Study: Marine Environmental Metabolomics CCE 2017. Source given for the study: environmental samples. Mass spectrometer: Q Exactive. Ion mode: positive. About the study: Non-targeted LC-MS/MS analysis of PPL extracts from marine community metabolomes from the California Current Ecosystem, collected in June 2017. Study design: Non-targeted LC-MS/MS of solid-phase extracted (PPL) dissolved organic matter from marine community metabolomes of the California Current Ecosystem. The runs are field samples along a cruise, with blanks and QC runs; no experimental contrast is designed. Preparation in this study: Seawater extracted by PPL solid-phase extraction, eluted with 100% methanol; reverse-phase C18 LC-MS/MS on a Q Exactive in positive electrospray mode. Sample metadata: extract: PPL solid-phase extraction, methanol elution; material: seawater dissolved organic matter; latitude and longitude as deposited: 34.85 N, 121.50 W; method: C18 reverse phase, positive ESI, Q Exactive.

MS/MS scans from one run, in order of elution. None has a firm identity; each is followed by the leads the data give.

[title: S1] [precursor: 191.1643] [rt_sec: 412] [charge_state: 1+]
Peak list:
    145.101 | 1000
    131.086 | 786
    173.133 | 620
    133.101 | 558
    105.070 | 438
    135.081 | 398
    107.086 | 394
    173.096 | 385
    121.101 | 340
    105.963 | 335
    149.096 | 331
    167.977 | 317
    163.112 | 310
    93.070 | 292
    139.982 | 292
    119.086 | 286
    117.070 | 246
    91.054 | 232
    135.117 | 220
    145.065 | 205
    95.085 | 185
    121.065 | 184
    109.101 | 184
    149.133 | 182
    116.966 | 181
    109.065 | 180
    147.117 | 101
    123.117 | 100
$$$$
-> No confident match or formula.

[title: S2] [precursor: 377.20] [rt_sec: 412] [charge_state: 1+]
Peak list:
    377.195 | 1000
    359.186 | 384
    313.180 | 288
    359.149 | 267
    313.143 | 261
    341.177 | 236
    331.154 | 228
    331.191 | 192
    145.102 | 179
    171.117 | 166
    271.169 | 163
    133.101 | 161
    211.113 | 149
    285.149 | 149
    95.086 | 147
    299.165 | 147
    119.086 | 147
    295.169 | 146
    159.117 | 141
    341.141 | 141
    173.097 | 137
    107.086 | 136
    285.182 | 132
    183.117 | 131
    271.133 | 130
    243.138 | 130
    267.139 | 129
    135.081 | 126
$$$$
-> Probably not a sample metabolite as such: calcium adduct ion, CaC17H36NO3Cl+. Estimated probability 0.52.

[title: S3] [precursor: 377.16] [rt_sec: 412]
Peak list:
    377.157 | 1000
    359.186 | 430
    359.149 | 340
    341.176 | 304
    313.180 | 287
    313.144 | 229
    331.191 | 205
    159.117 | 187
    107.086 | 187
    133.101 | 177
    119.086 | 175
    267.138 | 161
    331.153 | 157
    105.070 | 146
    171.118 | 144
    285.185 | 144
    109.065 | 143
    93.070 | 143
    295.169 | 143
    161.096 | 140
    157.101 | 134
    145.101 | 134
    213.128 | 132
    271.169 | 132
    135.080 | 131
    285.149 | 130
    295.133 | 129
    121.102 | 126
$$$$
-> Fragments with one fitting formula: 171.118 C13H15+, 135.080 C9H11O+, 119.086 C9H11+, 109.065 C7H9O+, 107.086 C8H11+, 105.070 C8H9+, 93.070 C7H9+.

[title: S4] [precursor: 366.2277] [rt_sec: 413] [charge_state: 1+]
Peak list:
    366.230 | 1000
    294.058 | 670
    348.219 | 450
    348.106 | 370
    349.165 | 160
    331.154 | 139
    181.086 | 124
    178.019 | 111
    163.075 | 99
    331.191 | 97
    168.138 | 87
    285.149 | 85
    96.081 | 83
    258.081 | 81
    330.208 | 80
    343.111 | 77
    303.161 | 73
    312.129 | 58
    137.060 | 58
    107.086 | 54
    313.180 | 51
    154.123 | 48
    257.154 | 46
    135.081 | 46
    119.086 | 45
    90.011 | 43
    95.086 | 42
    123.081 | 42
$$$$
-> Fragments with one fitting formula: 168.138 C10H18NO+, 154.123 C9H16NO+, 137.060 C8H9O2+, 135.081 C9H11O+, 123.081 C8H11O+, 119.086 C9H11+, 107.086 C8H11+, 96.081 C6H10N+, 95.086 C7H11+.

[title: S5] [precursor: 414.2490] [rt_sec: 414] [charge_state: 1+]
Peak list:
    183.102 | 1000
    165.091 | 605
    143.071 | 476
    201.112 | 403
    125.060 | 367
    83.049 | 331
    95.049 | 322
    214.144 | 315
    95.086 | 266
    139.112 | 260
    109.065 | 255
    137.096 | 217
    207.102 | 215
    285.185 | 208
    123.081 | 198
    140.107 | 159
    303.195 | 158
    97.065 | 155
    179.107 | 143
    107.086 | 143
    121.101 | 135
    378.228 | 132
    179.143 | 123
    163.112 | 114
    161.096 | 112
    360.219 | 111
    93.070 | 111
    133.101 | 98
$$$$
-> Fragments with one fitting formula: 165.091 C10H13O2+, 163.112 C11H15O+, 143.071 C7H11O3+, 140.107 C8H14NO+, 139.112 C9H15O+, 137.096 C9H13O+, 125.060 C7H9O2+, 123.081 C8H11O+, 109.065 C7H9O+, 107.086 C8H11+, 97.065 C6H9O+, 95.086 C7H11+, 95.049 C6H7O+, 93.070 C7H9+, 83.049 C5H7O+.

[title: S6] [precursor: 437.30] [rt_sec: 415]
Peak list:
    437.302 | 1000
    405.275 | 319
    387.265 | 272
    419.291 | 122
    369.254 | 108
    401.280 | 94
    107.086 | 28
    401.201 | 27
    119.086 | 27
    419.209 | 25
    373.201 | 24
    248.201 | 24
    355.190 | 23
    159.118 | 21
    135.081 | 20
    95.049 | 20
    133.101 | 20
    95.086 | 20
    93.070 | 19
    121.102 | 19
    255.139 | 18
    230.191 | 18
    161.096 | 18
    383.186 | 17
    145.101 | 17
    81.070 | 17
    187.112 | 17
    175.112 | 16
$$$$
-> Fragments with one fitting formula: 135.081 C9H11O+, 119.086 C9H11+, 107.086 C8H11+, 95.086 C7H11+, 95.049 C6H7O+, 93.070 C7H9+, 81.070 C6H9+.

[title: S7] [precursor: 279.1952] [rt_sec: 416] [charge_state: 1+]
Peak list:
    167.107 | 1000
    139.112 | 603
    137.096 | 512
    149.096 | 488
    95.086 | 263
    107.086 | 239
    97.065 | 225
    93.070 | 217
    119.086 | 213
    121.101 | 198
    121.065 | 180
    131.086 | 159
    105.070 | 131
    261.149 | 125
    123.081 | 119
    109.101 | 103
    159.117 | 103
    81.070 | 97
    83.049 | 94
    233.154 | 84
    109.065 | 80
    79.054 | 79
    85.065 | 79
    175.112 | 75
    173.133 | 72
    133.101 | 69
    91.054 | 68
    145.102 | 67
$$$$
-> Fragments with one fitting formula: 173.133 C13H17+, 167.107 C10H15O2+, 149.096 C10H13O+, 139.112 C9H15O+, 137.096 C9H13O+, 131.086 C10H11+, 123.081 C8H11O+, 121.065 C8H9O+, 119.086 C9H11+, 109.101 C8H13+, 109.065 C7H9O+, 107.086 C8H11+, 105.070 C8H9+, 97.065 C6H9O+, 95.086 C7H11+, 93.070 C7H9+, 91.054 C7H7+, 85.065 C5H9O+, 83.049 C5H7O+, 81.070 C6H9+, 79.054 C6H7+.

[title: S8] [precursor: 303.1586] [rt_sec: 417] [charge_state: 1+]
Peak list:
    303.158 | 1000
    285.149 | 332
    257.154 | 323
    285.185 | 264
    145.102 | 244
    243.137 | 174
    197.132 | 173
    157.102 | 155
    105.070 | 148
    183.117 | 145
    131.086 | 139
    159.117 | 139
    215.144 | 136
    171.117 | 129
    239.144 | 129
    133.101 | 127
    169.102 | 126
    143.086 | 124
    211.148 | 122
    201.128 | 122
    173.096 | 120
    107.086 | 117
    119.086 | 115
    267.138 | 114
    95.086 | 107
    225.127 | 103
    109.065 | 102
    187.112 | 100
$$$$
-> Fragments with one fitting formula: 171.117 C13H15+, 169.102 C13H13+, 143.086 C11H11+, 131.086 C10H11+, 119.086 C9H11+, 109.065 C7H9O+, 107.086 C8H11+, 105.070 C8H9+, 95.086 C7H11+.

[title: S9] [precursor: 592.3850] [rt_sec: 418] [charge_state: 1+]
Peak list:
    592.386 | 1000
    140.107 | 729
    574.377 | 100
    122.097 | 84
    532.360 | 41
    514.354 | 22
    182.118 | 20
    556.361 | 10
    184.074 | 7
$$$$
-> Fragments with one fitting formula: 140.107 C8H14NO+, 122.097 C8H12N+.

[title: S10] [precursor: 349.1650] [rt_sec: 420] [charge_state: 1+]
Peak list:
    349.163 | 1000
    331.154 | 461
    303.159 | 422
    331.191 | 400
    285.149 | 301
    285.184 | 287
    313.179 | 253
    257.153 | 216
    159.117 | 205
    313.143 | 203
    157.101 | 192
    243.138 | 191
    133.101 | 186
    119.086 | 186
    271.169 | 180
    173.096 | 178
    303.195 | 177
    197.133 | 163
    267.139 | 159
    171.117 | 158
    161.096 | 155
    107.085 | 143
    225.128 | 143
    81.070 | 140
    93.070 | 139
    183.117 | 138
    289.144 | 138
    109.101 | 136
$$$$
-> Fragments with one fitting formula: 171.117 C13H15+, 119.086 C9H11+, 109.101 C8H13+, 107.085 C8H11+, 93.070 C7H9+, 81.070 C6H9+.

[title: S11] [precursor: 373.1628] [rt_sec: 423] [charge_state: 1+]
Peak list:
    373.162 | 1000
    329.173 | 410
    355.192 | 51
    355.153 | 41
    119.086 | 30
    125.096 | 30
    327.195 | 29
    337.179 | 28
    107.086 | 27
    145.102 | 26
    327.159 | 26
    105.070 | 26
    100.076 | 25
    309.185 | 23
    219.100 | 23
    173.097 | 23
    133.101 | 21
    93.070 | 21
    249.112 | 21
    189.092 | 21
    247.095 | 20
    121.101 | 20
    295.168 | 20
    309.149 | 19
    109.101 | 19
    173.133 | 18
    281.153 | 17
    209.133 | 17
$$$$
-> Fragments with one fitting formula: 125.096 C8H13O+, 119.086 C9H11+, 107.086 C8H11+, 105.070 C8H9+, 100.076 C5H10NO+, 93.070 C7H9+.

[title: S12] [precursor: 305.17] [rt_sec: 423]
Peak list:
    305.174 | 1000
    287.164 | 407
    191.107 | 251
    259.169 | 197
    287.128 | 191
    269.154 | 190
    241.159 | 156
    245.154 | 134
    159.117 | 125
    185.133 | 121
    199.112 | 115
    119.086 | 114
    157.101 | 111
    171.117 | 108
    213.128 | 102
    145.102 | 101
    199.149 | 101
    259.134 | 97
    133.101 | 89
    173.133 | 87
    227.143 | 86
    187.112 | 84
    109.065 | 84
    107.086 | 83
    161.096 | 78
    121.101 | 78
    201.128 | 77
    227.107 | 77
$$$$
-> Probably not a sample metabolite as such: calcium adduct ion, CaC13H31NO2S+. Estimated probability 0.53.

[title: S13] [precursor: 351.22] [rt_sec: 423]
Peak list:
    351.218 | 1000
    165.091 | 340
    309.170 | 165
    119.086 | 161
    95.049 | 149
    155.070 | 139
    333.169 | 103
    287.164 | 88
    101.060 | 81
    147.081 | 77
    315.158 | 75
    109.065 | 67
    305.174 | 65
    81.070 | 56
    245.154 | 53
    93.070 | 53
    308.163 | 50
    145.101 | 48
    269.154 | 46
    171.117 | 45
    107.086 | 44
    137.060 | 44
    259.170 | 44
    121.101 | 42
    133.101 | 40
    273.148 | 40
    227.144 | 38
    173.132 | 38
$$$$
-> Fragments with one fitting formula: 171.117 C13H15+, 137.060 C8H9O2+, 119.086 C9H11+, 109.065 C7H9O+, 107.086 C8H11+, 101.060 C5H9O2+, 95.049 C6H7O+, 93.070 C7H9+, 81.070 C6H9+.

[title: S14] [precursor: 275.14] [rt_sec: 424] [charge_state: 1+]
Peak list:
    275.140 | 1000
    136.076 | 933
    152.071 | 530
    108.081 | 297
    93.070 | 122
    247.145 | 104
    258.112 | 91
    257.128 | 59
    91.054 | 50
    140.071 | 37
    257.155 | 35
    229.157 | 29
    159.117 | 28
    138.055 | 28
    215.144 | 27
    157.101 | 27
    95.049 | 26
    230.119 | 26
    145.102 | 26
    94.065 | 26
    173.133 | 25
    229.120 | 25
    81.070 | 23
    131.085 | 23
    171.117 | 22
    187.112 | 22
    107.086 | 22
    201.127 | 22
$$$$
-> Fragments with one fitting formula: 152.071 C8H10NO2+, 136.076 C8H10NO+, 108.081 C7H10N+, 93.070 C7H9+, 91.054 C7H7+. Often a marker: 136.076 (tyrosine immonium); isomers are possible.

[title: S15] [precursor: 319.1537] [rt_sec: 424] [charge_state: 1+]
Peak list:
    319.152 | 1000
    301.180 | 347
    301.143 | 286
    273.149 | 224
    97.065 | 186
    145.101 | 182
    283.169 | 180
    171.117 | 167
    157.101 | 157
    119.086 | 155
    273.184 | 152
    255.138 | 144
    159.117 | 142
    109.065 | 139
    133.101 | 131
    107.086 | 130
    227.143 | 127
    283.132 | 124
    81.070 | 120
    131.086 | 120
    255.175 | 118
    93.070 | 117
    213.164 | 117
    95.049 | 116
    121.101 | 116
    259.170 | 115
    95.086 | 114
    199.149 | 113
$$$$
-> Fragments with one fitting formula: 171.117 C13H15+, 131.086 C10H11+, 119.086 C9H11+, 109.065 C7H9O+, 107.086 C8H11+, 97.065 C6H9O+, 95.086 C7H11+, 95.049 C6H7O+, 93.070 C7H9+, 81.070 C6H9+.
